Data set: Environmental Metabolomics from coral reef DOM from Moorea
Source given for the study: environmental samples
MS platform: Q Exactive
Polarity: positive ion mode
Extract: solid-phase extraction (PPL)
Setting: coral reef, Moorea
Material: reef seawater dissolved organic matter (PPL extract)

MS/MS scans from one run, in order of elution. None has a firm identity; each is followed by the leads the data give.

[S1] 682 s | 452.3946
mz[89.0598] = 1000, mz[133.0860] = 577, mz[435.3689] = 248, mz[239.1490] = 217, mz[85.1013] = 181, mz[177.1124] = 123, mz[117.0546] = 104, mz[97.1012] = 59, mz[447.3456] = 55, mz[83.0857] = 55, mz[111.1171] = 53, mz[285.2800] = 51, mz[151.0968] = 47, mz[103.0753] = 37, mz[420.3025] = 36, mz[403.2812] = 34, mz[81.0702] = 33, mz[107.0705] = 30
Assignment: [M+NH4]+ of C24H50O6; a weak lead is CCCCCCCCCCCCCCOCCOCCOCCOCCOCCO or something close to it. (p = 0.53).
Fragment ions: 83.0857 = C6H11+; 85.1013 = C6H13+; 97.1012 = C7H13+; 111.1171 = C8H15+; 117.0546 = C5H9O3+; 151.0968 = C6H15O4+; 239.1490 = C10H23O6+; 435.3689 = C24H51O6+ (NH3 lost)
Candidates for C24H50O6 [M+NH4]+, with the chance of each: CCCCCCCCCCCCCCOCCOCCOCCOCCOCCO: 53%; something else: 47%

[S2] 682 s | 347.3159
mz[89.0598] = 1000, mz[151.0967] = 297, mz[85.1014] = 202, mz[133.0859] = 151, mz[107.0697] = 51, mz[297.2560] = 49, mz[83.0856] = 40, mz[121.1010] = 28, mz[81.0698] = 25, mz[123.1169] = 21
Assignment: [M+H]+ of C20H42O4; probably 2-[2-(2-tetradecoxyethoxy)ethoxy]ethanol, CCCCCCCCCCCCCCOCCOCCOCCO or a near isomer. Class: Organooxygen compounds. (p = 0.72).
Fragment ions: 83.0856 = C6H11+; 85.1014 = C6H13+; 107.0697 = C4H11O3+; 151.0967 = C6H15O4+ (C14H28 lost)
Candidates for C20H42O4 [M+H]+, with the chance of each: 2-[2-(2-tetradecoxyethoxy)ethoxy]ethanol, CCCCCCCCCCCCCCOCCOCCOCCO: 72%; something else: 28%

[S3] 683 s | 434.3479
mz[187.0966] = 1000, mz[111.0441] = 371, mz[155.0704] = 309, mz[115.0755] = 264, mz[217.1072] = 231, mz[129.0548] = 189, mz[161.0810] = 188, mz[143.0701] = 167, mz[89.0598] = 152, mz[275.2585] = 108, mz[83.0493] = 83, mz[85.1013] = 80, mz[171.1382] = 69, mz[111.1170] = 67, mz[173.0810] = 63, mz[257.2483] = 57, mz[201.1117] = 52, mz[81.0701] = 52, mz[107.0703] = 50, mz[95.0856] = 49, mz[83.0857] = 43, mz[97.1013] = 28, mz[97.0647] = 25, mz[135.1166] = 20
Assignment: [M+NH4]+ of C23H44O6; a weak lead is 6-oxo-6-[2-(2-tridecoxyethoxy)ethoxy]hexanoic acid, CCCCCCCCCCCCCOCCOCCOC(=O)CCCCC(=O)O or something close to it. (p = 0.50).
Fragment ions: 81.0701 = C6H9+; 83.0493 = C5H7O+; 83.0857 = C6H11+; 85.1013 = C6H13+; 95.0856 = C7H11+; 107.0703 = C4H11O3+; 111.0441 = C6H7O2+; 111.1170 = C8H15+; 115.0755 = C6H11O2+; 129.0548 = C6H9O3+; 143.0701 = C7H11O3+; 155.0704 = C8H11O3+; 161.0810 = C7H13O4+; 171.1382 = C10H19O2+; 173.0810 = C8H13O4+; 187.0966 = C9H15O4+; 201.1117 = C10H17O4+; 217.1072 = C10H17O5+; 257.2483 = C16H33O2+ (C7H15NO4 lost); 275.2585 = C16H35O3+ (C7H13NO3 lost)

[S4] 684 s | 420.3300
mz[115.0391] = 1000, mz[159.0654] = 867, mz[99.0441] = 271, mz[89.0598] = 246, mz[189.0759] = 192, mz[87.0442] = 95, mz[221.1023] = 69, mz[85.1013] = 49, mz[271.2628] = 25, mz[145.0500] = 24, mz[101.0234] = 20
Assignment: Small ions: 159.0654 C7H11O4+, 115.0391 C5H7O3+, 99.0441 C5H7O2+, 89.0598 C4H9O2+, 87.0442 C4H7O2+. No formula scored well. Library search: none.

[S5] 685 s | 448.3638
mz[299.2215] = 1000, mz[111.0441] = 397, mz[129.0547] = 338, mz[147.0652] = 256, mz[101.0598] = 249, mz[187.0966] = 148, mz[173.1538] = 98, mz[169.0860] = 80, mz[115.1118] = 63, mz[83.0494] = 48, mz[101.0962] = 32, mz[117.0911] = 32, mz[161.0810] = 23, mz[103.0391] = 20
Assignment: C24H50NO6+; most likely C24H46O6 as [M+NH4]+. No structure assigned. (p = 0.93).
Fragment ions: 83.0494 = C5H7O+; 101.0598 = C5H9O2+; 111.0441 = C6H7O2+; 115.1118 = C7H15O+; 129.0547 = C6H9O3+; 147.0652 = C6H11O4+; 169.0860 = C9H13O3+; 173.1538 = C10H21O2+; 187.0966 = C9H15O4+

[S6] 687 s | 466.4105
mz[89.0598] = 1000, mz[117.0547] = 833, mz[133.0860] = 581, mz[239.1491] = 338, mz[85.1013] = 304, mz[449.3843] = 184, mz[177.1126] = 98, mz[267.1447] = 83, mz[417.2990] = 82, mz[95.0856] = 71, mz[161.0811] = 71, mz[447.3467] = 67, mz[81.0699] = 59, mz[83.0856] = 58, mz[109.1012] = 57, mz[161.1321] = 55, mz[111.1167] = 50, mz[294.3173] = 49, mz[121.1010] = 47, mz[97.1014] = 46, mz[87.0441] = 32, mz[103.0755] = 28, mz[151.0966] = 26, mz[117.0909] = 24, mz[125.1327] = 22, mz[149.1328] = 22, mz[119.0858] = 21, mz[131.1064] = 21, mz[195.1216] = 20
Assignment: [M+NH4]+ of C25H52O6; a weak lead is CCCCCCCCCCCCCCCOCCOCCOCCOCCOCCO or something close to it. (p = 0.52).
Fragment ions: 81.0699 = C6H9+; 83.0856 = C6H11+; 85.1013 = C6H13+; 95.0856 = C7H11+; 97.1014 = C7H13+; 109.1012 = C8H13+; 111.1167 = C8H15+; 117.0547 = C5H9O3+; 121.1010 = C9H13+; 161.0811 = C7H13O4+; 161.1321 = C12H17+; 239.1491 = C10H23O6+; 449.3843 = C25H53O6+ (NH3 lost)
Candidates for C25H52O6 [M+NH4]+, with the chance of each: CCCCCCCCCCCCCCCOCCOCCOCCOCCOCCO: 27%; something else: 73%

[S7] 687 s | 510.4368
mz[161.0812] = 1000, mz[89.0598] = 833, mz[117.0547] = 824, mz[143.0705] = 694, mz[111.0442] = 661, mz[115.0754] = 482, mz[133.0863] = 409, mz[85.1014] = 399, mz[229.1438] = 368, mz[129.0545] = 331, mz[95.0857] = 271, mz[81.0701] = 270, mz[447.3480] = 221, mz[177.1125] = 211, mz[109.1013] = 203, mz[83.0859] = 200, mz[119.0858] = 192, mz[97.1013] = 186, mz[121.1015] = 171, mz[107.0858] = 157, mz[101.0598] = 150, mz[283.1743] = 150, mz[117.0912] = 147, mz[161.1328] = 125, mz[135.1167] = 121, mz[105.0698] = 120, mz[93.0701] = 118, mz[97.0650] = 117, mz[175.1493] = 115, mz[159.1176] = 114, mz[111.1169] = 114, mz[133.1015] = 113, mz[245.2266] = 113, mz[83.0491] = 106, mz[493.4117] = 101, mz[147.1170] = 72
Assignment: [M+NH4]+ of C27H56O7; a weak lead is CCCCCCCCCCCCCCCOCCOCCOCCOCCOCCOCCO or something close to it. (p = 0.50).
Fragment ions: 81.0701 = C6H9+; 83.0491 = C5H7O+; 83.0859 = C6H11+; 85.1014 = C6H13+; 93.0701 = C7H9+; 95.0857 = C7H11+; 97.0650 = C6H9O+; 97.1013 = C7H13+; 101.0598 = C5H9O2+; 105.0698 = C8H9+; 107.0858 = C8H11+; 109.1013 = C8H13+; 111.0442 = C6H7O2+; 111.1169 = C8H15+; 115.0754 = C6H11O2+; 117.0547 = C5H9O3+; 117.0912 = C6H13O2+; 119.0858 = C9H11+; 121.1015 = C9H13+; 129.0545 = C6H9O3+; 133.1015 = C10H13+; 135.1167 = C10H15+; 143.0705 = C7H11O3+; 147.1170 = C11H15+; 159.1176 = C12H15+; 161.0812 = C7H13O4+; 161.1328 = C12H17+; 229.1438 = C12H21O4+; 245.2266 = C18H29+; 283.1743 = C12H27O7+; 493.4117 = C27H57O7+ (NH3 lost)
Candidates for C27H56O7 [M+NH4]+, with the chance of each: CCCCCCCCCCCCCCCOCCOCCOCCOCCOCCOCCO: 27%; something else: 73%

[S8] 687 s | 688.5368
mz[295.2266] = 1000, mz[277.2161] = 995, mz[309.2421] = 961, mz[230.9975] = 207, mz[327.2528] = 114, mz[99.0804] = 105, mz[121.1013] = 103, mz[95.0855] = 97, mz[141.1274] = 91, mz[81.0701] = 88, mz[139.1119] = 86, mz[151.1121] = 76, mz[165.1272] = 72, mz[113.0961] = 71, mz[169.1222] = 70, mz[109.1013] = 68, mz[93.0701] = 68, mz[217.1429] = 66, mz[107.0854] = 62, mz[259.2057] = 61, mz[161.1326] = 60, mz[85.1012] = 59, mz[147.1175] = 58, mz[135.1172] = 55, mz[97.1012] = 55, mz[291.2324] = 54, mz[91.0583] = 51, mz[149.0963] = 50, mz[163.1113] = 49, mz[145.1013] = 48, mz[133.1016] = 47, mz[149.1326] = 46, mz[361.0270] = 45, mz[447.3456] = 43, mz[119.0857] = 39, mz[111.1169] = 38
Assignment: Ion formula probably C38H74NO9+. This spectrum alone may not be enough to confirm it. (p = 0.66).
Fragment ions: 81.0701 = C6H9+; 85.1012 = C6H13+; 93.0701 = C7H9+; 95.0855 = C7H11+; 97.1012 = C7H13+; 99.0804 = C6H11O+; 107.0854 = C8H11+; 109.1013 = C8H13+; 113.0961 = C7H13O+; 121.1013 = C9H13+; 133.1016 = C10H13+; 135.1172 = C10H15+; 139.1119 = C9H15O+; 141.1274 = C9H17O+; 145.1013 = C11H13+; 147.1175 = C11H15+; 149.0963 = C10H13O+; 149.1326 = C11H17+; 151.1121 = C10H15O+; 161.1326 = C12H17+; 163.1113 = C11H15O+; 165.1272 = C11H17O+; 169.1222 = C10H17O2+; 217.1429 = C11H21O4+; 259.2057 = C18H27O+; 277.2161 = C18H29O2+; 291.2324 = C19H31O2+; 295.2266 = C18H31O3+; 309.2421 = C19H33O3+; 327.2528 = C19H35O4+

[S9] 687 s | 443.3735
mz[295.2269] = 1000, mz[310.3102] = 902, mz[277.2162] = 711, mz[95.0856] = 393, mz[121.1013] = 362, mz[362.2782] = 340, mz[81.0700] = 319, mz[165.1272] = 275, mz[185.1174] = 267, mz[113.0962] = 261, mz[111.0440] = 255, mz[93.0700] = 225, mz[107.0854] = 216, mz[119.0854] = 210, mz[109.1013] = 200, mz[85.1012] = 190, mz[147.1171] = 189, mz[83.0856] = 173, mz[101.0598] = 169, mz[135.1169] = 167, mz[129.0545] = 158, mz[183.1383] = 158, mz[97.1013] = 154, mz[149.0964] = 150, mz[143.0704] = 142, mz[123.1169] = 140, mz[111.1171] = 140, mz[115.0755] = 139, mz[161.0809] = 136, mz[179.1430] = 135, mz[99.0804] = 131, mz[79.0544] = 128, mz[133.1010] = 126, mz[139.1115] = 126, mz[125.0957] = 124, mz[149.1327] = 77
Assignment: Ion formula probably C26H51O5+. This ion alone may not settle the call. (p = 0.82).
Fragment ions: 79.0544 = C6H7+; 81.0700 = C6H9+; 83.0856 = C6H11+; 85.1012 = C6H13+; 93.0700 = C7H9+; 95.0856 = C7H11+; 97.1013 = C7H13+; 99.0804 = C6H11O+; 101.0598 = C5H9O2+; 107.0854 = C8H11+; 109.1013 = C8H13+; 111.0440 = C6H7O2+; 111.1171 = C8H15+; 113.0962 = C7H13O+; 115.0755 = C6H11O2+; 119.0854 = C9H11+; 121.1013 = C9H13+; 123.1169 = C9H15+; 125.0957 = C8H13O+; 129.0545 = C6H9O3+; 133.1010 = C10H13+; 135.1169 = C10H15+; 139.1115 = C9H15O+; 143.0704 = C7H11O3+; 147.1171 = C11H15+; 149.0964 = C10H13O+; 149.1327 = C11H17+; 161.0809 = C7H13O4+; 165.1272 = C11H17O+; 179.1430 = C12H19O+; 183.1383 = C11H19O2+; 185.1174 = C10H17O3+

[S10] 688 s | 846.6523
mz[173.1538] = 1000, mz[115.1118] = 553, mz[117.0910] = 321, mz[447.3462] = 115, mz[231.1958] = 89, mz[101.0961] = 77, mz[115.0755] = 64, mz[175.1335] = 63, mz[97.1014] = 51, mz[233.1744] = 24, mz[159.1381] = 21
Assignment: C43H92NO14+; most likely C43H88O14 as [M+NH4]+. No structure assigned. (p = 0.84).
Fragment ions: 97.1014 = C7H13+; 101.0961 = C6H13O+; 115.0755 = C6H11O2+; 115.1118 = C7H15O+; 117.0910 = C6H13O2+; 173.1538 = C10H21O2+; 175.1335 = C9H19O3+; 231.1958 = C13H27O3+; 447.3462 = C28H47O4+
Candidates for C43H88O14 [M+NH4]+, with the chance of each: CCCCOCC(C)OCC(C)OCC(C)OCC(C)OCC(C)OCC(C)OCC(C)OCC(C)OCC(C)OCC(C)OCC(C)OCC(C)OCC(C)O (in silico): 17%; CCCCOC(C)COC(C)COC(C)COC(C)COC(C)COC(C)COC(C)COC(C)COC(C)COC(C)COC(C)COC(C)COC(C)CO: 9%; something else: 74%

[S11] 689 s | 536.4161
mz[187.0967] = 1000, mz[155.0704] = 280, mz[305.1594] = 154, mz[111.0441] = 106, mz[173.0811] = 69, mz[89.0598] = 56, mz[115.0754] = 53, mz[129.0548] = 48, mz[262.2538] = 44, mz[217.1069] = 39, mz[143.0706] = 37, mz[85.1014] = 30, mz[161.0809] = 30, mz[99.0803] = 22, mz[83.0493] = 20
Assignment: Ion formula probably C28H58NO8+. This ion alone may not settle the call. (p = 0.51).
Fragment ions: 111.0441 = C6H7O2+; 115.0754 = C6H11O2+; 129.0548 = C6H9O3+; 155.0704 = C8H11O3+; 173.0811 = C8H13O4+; 187.0967 = C9H15O4+; 262.2538 = C18H32N+

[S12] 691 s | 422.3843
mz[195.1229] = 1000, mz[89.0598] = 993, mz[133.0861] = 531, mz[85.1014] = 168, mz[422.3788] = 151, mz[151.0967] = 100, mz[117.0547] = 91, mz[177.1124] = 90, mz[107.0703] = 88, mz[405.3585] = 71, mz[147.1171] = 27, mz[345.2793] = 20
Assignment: [M+NH4]+ of C23H48O5; a weak lead is 2-[2-[2-(2-pentadecoxyethoxy)ethoxy]ethoxy]ethanol, CCCCCCCCCCCCCCCOCCOCCOCCOCCO or something close to it. Class: Organooxygen compounds. (p = 0.51).
Fragment ions: 85.1014 = C6H13+; 107.0703 = C4H11O3+; 117.0547 = C5H9O3+; 151.0967 = C6H15O4+; 195.1229 = C8H19O5+; 405.3585 = C23H49O5+ (NH3 lost)
Candidates for C23H48O5 [M+NH4]+, with the chance of each: 2-[2-[2-(2-pentadecoxyethoxy)ethoxy]ethoxy]ethanol, CCCCCCCCCCCCCCCOCCOCCOCCOCCO: 51%; something else: 49%

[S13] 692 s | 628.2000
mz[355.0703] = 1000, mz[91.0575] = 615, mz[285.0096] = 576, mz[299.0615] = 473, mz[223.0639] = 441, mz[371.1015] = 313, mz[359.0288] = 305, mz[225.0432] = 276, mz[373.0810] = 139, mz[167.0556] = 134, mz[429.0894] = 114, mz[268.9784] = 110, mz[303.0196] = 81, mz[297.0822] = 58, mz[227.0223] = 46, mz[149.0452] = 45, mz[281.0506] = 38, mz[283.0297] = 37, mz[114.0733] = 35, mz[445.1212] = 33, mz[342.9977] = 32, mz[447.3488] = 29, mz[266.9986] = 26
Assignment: Reads as siloxane background ion. (p = 0.95)

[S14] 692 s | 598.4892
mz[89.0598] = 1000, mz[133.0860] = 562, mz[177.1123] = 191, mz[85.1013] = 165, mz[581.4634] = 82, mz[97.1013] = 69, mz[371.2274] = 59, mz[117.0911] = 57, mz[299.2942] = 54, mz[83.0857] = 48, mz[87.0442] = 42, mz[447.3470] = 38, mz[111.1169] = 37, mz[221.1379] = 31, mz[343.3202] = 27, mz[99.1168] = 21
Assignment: [M+NH4]+ of C31H64O9; a weak lead is CCCCCCCCCCCCCCCOCCOCCOCCOCCOCCOCCOCCOCCO or something close to it. (p = 0.68).
Fragment ions: 83.0857 = C6H11+; 85.1013 = C6H13+; 87.0442 = C4H7O2+; 97.1013 = C7H13+; 117.0911 = C6H13O2+; 299.2942 = C19H39O2+; 371.2274 = C16H35O9+; 581.4634 = C31H65O9+ (NH3 lost)
Candidates for C31H64O9 [M+NH4]+, with the chance of each: CCCCCCCCCCCCCCCOCCOCCOCCOCCOCCOCCOCCOCCO: 68%; something else: 32%

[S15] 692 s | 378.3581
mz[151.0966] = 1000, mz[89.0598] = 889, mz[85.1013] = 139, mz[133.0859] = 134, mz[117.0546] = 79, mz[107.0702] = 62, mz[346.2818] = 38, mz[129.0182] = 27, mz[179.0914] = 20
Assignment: [M+NH4]+ of C21H44O4; a weak lead is 2-[2-(2-pentadecoxyethoxy)ethoxy]ethanol, CCCCCCCCCCCCCCCOCCOCCOCCO or something close to it. (p = 0.65).
Fragment ions: 85.1013 = C6H13+; 107.0702 = C4H11O3+; 117.0546 = C5H9O3+; 151.0966 = C6H15O4+
Candidates for C21H44O4 [M+NH4]+, with the chance of each: 2-[2-(2-pentadecoxyethoxy)ethoxy]ethanol, CCCCCCCCCCCCCCCOCCOCCOCCO: 65%; something else: 35%

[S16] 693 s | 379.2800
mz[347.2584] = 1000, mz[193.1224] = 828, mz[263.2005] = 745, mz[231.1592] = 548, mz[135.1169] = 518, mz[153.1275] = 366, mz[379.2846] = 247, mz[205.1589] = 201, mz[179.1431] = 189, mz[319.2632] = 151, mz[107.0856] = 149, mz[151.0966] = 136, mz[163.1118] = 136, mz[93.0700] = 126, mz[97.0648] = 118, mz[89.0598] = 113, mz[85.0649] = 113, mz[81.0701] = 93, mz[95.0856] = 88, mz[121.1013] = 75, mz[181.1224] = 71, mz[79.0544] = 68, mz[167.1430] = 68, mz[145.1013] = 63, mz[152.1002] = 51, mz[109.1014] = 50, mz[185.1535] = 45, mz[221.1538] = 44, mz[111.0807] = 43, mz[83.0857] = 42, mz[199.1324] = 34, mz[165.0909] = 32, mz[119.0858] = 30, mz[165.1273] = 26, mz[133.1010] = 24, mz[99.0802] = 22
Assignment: Small ions: 167.1430 C11H19O+, 163.1118 C11H15O+, 153.1275 C10H17O+, 151.0966 C6H15O4+, 145.1013 C11H13+, 135.1169 C10H15+, 121.1013 C9H13+, 109.1014 C8H13+, 107.0856 C8H11+, 97.0648 C6H9O+, 95.0856 C7H11+, 93.0700 C7H9+, 89.0598 C4H9O2+, 85.0649 C5H9O+, 81.0701 C6H9+, 79.0544 C6H7+. No formula scored well. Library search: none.
